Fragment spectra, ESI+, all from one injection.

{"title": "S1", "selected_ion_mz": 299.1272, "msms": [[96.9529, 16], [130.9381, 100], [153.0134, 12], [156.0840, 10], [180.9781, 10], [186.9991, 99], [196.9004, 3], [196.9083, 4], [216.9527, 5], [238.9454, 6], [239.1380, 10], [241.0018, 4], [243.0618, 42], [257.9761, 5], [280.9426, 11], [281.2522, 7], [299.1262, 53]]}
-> Ion formula probably C12H28O2PS2+. This scan alone may not settle the call. It comes off at 0.1 min.
Chance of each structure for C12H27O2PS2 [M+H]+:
  1-bis(butylsulfanyl)phosphoryloxybutane, CCCCOP(=O)(SCCCC)SCCCC: 0.19
  CCCCOP(=O)(SC(C)CC)SC(C)CC (in silico): 0.04
  something else: 0.77

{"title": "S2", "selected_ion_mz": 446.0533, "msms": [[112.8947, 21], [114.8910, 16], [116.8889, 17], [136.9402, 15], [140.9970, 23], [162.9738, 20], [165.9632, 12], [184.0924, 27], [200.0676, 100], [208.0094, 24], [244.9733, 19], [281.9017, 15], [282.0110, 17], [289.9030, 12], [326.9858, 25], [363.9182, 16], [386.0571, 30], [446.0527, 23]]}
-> Formula candidates: C15H21NNaO9S2+ (score 0.12, explains 64%). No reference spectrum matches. It comes off at 0.4 min.

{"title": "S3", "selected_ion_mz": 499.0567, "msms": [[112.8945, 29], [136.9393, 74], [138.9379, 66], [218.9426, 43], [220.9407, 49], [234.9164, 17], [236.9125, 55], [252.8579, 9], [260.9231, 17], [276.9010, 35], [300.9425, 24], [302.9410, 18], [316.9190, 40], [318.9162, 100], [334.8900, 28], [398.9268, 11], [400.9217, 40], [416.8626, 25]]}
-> Reads as inorganic or metal-containing ion. It comes off at 0.4 min.

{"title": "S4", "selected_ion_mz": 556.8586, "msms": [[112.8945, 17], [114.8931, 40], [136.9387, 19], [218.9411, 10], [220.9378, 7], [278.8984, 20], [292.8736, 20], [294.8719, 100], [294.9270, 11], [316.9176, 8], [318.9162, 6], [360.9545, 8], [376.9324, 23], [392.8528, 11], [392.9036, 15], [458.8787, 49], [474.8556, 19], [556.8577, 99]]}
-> Reads as inorganic or metal-containing ion. It comes off at 0.4 min.

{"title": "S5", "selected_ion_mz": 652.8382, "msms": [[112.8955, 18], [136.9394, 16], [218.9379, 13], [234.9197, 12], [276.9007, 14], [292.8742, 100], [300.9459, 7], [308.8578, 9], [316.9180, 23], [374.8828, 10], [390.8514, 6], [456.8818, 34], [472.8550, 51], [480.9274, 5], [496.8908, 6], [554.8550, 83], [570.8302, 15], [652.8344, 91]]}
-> Reads as inorganic or metal-containing ion. It comes off at 0.4 min.

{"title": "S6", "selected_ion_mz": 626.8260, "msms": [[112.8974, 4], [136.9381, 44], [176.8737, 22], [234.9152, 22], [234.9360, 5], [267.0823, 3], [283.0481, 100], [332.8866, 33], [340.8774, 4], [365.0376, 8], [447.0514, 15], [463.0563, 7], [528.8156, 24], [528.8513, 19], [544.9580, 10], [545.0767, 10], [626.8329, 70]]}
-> Reads as inorganic or metal-containing ion. It comes off at 0.5 min.

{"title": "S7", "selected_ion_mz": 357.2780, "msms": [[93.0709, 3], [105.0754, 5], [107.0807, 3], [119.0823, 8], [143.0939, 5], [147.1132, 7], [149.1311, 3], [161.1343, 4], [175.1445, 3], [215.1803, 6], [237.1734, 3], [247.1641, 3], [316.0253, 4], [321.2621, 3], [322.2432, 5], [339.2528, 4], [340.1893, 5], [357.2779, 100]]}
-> Ion formula probably C24H37O2+. It comes off at 0.6 min.

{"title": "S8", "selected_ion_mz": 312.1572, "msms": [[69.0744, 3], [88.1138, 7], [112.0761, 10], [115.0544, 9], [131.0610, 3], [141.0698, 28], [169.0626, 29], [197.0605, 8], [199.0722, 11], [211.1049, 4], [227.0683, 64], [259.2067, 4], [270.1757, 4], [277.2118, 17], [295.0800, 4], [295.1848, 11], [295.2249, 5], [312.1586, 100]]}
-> Tentatively Piperettine, O=C(C=CC=CC=Cc1ccc2c(c1)OCO2)N1CCCCC1 (C19H21NO3, [M+H]+). This scan alone may not settle the call. It comes off at 0.7 min.
Chance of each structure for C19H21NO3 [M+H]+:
  Piperettine, O=C(C=CC=CC=Cc1ccc2c(c1)OCO2)N1CCCCC1: 0.52
  something else: 0.48

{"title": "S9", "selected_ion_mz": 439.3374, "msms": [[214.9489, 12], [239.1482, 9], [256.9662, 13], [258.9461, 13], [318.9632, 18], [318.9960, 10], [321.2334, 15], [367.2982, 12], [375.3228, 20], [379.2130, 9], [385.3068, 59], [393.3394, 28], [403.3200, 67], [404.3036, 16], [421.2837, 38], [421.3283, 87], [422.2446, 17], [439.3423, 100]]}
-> Neutral losses: H2O to 421.3283, 3 H2O to 385.3068, CH2O2 + H2O to 375.3228. Formula: undetermined. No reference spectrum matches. It comes off at 0.7 min.

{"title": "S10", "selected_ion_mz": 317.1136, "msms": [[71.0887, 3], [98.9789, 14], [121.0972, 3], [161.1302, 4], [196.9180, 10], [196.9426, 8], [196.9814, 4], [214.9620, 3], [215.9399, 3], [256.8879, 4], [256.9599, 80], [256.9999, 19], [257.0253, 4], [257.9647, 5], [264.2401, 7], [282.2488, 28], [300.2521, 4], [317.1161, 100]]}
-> Ion formula probably C16H22KO4+. This ion alone may not settle the call. It comes off at 1.1 min.

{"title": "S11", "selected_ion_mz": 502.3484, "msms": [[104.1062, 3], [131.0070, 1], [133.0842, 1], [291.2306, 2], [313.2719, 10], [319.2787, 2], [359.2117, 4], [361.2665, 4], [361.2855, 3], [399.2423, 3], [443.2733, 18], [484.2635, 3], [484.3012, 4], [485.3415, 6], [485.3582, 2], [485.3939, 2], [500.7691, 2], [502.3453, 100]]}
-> Neutral losses: C3H9N to 443.2733. Small ions: 104.1062 C5H14NO+. Formula: undetermined. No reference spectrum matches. It comes off at 1.5 min.

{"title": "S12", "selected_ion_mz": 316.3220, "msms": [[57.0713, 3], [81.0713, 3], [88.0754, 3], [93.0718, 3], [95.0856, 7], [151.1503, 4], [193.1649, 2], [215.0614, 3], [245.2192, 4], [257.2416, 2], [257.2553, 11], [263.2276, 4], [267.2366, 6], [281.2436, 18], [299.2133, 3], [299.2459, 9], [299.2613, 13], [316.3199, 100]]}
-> Small ions: 95.0856 C7H11+, 88.0754 C4H10NO+. Formula: undetermined. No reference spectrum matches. It comes off at 2.2 min.

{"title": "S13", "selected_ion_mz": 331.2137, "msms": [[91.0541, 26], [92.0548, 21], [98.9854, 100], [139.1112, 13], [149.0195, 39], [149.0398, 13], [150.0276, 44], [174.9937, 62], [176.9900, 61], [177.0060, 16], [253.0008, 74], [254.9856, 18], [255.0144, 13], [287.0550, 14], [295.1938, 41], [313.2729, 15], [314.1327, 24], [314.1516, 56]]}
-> Neutral losses: 2 H2O to 295.1938. Small ions: 91.0541 C7H7+. Possible markers: 91.0541 (benzyl or tropylium). Formula: undetermined. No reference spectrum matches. It comes off at 2.2 min.

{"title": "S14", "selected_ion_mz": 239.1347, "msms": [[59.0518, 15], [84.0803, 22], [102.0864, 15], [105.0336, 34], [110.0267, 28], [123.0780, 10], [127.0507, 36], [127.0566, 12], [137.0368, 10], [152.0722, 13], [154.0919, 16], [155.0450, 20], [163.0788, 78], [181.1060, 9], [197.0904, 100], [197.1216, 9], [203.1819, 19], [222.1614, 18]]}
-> Small ions: 84.0803 C5H10N+. Possible markers: 84.0803 (lysine or pipecolate immonium). Formula: undetermined. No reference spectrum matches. It comes off at 2.3 min.

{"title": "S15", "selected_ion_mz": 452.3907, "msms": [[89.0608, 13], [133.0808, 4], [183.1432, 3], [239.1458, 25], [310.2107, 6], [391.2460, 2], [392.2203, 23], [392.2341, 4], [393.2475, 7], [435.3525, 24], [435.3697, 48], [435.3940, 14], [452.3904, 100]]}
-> Ion formula C24H54NO6+; adduct and structure open. This scan alone may not settle the call. It comes off at 2.7 min.

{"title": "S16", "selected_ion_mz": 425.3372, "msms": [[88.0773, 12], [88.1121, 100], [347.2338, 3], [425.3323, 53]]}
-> Small ions: 88.1121 C5H14N+. Formula candidates: C24H45N2O4+ (score 0.11, explains 45%). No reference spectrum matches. It comes off at 4.5 min.

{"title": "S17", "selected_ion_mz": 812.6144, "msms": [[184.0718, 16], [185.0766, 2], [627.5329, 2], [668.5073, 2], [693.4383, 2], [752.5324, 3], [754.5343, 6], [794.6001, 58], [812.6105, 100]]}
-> Tentatively the lipid PC 38:3 (C46H86NO8P, [M+H]+). The call may need more than this one scan. It comes off at 5.7 min.

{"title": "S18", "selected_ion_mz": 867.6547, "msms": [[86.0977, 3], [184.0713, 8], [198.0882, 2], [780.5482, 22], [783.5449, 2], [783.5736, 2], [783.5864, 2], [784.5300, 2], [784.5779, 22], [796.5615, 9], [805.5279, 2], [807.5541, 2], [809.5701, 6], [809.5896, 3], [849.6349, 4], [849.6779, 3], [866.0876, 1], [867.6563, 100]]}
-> Main product ions: 780.5482 C44H79NO8P+, 198.0882 C6H17NO4P+. Ion formula probably C49H92N2O8P+. It comes off at 5.9 min.

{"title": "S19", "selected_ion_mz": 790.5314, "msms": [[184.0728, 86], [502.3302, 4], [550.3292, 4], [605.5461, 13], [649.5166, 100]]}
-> Ion formula probably C45H77NO8P+. It comes off at 6.4 min.

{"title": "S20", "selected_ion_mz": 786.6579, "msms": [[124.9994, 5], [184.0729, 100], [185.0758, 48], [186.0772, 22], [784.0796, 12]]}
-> Ion formula probably C45H90N2O6P+. The selected precursor is its M+1 isotope peak. It comes off at 6.5 min.

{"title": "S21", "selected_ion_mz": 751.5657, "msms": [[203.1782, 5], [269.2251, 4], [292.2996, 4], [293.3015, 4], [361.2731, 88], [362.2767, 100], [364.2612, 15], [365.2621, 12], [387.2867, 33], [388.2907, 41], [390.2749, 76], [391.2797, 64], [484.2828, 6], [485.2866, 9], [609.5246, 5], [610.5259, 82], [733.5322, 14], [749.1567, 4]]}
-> Ion formula probably C40H81NO9P+. The selected precursor is its M+1 isotope peak. It comes off at 6.8 min.

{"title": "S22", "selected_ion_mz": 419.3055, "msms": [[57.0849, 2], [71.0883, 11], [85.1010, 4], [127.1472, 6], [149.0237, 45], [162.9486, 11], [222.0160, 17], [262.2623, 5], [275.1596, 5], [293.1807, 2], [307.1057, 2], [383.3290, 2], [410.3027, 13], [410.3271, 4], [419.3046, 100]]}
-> Small ions: 127.1472 C9H19+, 85.1010 C6H13+. Formula: undetermined. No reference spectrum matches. It comes off at 7.6 min.

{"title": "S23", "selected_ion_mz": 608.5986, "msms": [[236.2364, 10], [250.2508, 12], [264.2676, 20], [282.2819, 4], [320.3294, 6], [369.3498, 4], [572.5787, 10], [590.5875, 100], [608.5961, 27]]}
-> Neutral losses: H2O to 590.5875. Fragment formulas: 590.5875 C39H76NO2+, 264.2676 C18H34N+. Tentatively the lipid Cer 39:1;O2 (C39H77NO3, [M+H]+). It comes off at 8.2 min.

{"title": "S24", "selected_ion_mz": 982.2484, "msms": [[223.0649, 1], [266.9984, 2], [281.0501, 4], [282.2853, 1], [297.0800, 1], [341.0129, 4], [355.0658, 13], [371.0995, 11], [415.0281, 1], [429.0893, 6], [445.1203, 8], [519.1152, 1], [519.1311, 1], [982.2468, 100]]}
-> Reads as siloxane background ion. It comes off at 8.3 min.

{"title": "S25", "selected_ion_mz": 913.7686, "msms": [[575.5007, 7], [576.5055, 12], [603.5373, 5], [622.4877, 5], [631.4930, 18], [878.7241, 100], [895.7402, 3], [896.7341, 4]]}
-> Ion formula probably C57H102NO7+. The selected precursor is its M+1 isotope peak. It comes off at 9.0 min.

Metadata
Source given for the study: Homo sapiens
Data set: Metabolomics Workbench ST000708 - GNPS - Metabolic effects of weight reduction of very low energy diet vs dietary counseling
